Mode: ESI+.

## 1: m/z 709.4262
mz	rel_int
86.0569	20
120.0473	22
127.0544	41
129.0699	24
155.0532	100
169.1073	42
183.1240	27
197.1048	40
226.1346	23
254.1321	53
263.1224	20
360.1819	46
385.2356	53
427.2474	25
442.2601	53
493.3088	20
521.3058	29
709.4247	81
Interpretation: Low-mass fragments fit 127.0544 C10H7+. Formula: undetermined. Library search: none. It comes off at 185 s.

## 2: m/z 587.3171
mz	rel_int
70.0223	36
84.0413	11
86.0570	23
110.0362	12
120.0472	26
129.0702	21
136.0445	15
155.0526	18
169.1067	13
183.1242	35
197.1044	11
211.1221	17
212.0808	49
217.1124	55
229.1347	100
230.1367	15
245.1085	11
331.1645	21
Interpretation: Formula: undetermined. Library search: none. It comes off at 188 s.

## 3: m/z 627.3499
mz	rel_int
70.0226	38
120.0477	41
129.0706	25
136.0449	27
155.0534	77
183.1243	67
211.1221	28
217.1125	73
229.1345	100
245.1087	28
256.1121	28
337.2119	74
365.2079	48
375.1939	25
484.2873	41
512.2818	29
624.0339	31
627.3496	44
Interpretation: Formula: undetermined. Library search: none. It comes off at 189 s.

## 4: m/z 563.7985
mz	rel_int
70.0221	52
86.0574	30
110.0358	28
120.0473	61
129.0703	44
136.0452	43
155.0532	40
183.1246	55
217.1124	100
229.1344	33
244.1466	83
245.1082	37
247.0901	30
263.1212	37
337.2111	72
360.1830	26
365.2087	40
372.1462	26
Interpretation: Formula: undetermined. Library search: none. It comes off at 192 s.

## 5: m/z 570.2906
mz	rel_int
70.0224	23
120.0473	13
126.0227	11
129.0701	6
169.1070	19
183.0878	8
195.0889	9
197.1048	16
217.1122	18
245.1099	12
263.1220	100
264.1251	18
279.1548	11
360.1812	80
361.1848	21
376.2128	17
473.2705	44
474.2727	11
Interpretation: Formula: undetermined. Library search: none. It comes off at 193 s.

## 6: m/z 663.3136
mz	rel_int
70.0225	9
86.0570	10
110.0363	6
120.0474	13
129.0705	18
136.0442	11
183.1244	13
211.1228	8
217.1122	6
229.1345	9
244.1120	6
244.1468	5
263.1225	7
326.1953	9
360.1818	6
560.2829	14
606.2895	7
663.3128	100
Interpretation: Formula: undetermined. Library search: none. It comes off at 194 s.

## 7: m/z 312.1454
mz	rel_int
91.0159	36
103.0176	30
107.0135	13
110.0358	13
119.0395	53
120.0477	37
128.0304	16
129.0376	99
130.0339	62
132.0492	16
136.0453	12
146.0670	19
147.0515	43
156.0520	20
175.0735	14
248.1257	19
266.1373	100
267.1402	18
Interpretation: Best ion formula, uncertain: C15H22NO6+. This scan alone may not settle the call. It comes off at 197 s.

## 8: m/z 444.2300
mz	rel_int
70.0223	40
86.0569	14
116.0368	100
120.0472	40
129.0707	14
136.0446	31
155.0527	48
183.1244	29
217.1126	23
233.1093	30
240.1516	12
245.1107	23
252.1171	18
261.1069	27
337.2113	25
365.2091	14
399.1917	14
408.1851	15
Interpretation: Formula: undetermined. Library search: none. It comes off at 200 s.

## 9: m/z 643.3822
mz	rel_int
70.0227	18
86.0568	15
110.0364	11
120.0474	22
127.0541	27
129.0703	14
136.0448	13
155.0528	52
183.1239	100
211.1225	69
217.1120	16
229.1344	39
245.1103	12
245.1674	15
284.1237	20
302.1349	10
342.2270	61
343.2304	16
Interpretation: Low-mass fragments fit 127.0541 C10H7+. Formula: undetermined. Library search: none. It comes off at 205 s.

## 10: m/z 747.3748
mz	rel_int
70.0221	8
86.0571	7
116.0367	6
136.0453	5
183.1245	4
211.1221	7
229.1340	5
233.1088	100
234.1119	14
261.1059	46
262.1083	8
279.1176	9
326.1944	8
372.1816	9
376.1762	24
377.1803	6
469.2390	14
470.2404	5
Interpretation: Formula candidates: C35H59N2O13S+ 0.09. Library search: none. It comes off at 208 s.

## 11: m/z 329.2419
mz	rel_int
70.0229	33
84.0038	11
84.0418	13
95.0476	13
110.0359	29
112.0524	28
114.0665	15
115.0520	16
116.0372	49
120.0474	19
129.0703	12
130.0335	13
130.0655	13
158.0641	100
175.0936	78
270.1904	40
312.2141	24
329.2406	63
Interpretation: Mass differences fit NH3 to 312.2141. Formula: undetermined. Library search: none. It comes off at 220 s.

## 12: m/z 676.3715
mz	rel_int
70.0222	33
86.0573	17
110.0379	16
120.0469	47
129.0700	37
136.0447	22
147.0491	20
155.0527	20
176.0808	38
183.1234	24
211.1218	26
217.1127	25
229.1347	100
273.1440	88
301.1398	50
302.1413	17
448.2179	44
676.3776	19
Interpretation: Formula: undetermined. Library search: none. It comes off at 224 s.

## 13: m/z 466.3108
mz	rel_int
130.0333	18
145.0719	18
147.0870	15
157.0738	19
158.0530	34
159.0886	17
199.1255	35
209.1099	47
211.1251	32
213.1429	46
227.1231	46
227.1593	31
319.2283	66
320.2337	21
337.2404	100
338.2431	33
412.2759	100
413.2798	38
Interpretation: Formula: undetermined. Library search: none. It comes off at 229 s.

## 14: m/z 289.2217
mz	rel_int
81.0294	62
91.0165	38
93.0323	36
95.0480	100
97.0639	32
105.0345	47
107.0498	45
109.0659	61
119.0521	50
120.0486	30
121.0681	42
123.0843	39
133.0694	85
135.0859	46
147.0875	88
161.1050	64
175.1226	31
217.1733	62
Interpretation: Formula: undetermined. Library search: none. It comes off at 233 s.

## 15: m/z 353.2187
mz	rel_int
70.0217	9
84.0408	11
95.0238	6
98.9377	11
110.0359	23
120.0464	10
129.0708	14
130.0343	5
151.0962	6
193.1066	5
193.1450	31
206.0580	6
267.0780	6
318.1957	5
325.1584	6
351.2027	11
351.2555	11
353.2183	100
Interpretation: Low-mass fragments fit 95.0238 C4H3N2O+. Formula: undetermined. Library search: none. It comes off at 236 s.

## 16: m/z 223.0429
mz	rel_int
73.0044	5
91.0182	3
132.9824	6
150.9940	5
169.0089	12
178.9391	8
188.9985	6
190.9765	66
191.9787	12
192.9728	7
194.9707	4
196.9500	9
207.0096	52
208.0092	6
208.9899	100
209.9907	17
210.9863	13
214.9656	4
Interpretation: Likely inorganic or metal-containing ion. This scan alone may not settle the call. It comes off at 241 s.

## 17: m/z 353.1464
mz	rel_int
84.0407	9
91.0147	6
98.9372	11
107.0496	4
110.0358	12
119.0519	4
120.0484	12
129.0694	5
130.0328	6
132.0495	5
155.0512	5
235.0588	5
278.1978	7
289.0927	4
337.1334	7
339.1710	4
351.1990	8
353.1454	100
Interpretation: Low-mass fragments fit 107.0496 C7H7O+. Formula: undetermined. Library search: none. It comes off at 249 s.

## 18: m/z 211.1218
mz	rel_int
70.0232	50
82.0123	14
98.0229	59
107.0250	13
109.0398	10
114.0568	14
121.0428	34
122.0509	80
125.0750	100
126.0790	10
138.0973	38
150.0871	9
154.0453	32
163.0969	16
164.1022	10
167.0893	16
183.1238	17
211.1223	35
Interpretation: Formula: undetermined. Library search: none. It comes off at 252 s.

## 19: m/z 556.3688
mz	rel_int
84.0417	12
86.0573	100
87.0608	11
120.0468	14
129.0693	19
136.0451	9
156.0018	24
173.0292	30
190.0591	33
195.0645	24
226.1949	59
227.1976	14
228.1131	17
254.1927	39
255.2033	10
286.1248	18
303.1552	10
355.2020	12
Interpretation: Formula: undetermined. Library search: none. It comes off at 257 s.

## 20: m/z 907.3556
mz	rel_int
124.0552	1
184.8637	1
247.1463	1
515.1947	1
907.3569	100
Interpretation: Best ion formula, uncertain: C42H60NaO20+. This scan alone may not settle the call. It comes off at 397 s.

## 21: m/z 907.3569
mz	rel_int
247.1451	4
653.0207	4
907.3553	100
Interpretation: Best ion formula, uncertain: C42H60NaO20+. This scan alone may not settle the call. It comes off at 399 s.

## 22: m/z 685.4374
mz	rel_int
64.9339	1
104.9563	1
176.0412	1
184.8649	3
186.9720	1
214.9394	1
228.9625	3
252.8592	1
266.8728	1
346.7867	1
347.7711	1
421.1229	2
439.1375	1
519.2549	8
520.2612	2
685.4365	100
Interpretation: Best ion formula, uncertain: C42H63NaO4P+. Another ion of the same compound would help confirm this. It comes off at 411 s.

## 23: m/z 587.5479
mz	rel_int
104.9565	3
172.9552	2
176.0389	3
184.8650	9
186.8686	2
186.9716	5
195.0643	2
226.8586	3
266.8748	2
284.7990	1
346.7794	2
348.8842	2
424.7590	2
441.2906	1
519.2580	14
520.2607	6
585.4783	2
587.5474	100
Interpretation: Likely inorganic or metal-containing ion. This scan alone may not settle the call. It comes off at 416 s.

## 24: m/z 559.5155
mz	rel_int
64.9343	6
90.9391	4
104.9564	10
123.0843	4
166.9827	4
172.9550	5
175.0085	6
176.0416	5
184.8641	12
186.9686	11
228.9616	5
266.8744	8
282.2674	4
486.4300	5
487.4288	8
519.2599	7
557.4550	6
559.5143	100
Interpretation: Likely inorganic or metal-containing ion. This scan alone may not settle the call. It comes off at 453 s.

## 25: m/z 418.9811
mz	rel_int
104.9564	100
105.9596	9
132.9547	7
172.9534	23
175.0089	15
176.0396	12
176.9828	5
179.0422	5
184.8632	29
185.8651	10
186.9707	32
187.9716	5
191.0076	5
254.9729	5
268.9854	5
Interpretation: Likely inorganic or metal-containing ion. It comes off at 456 s.

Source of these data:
Source: Paenibacillus
Instrument: impact HD
Study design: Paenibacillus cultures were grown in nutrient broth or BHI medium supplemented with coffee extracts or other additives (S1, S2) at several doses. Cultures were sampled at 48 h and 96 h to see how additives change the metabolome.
This injection: material: bacterial culture extract; treatment: coffee extract; medium: Nutrient Broth; time: 96 h
Title: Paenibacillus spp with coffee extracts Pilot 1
